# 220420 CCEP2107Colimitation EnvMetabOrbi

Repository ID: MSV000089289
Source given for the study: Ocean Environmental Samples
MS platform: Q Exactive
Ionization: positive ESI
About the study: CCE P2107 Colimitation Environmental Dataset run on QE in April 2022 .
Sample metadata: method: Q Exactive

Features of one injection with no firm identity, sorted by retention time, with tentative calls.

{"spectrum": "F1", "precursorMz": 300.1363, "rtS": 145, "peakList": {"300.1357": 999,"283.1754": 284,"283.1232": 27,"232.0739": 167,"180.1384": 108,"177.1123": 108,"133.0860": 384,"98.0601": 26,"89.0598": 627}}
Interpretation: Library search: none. No confident formula. Precursor loses C5H8 to 232.0739. Small ions: 133.0860 C6H13O3+, 89.0598 C4H9O2+. Commonly read as 133.0860 (polyethylene glycol unit), 89.0598 (polyethylene glycol unit), though other structures fit.

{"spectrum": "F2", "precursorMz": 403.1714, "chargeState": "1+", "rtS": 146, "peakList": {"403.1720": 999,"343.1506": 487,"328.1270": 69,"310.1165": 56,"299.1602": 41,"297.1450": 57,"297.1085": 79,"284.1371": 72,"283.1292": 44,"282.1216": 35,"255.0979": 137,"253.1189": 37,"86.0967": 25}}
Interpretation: Fragments: 343.1506 C15H23N2O7+, 297.1085 C13H17N2O6+, 255.0979 C11H15N2O5+. Best ion formula, uncertain: C17H27N2O9+. Confidence 0.75.

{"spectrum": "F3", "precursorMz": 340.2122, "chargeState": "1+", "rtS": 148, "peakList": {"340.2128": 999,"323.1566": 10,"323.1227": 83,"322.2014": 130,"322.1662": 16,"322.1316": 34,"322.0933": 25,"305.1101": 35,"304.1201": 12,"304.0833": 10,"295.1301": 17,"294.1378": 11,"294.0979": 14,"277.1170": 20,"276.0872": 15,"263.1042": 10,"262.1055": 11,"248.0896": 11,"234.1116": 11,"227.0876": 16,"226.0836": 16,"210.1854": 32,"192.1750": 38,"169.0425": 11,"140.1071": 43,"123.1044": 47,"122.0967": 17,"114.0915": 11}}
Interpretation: Main product ions: 322.2014 C18H28NO4+, 140.1071 C8H14NO+. Best ion formula, uncertain: C18H30NO5+. Confidence 0.76.
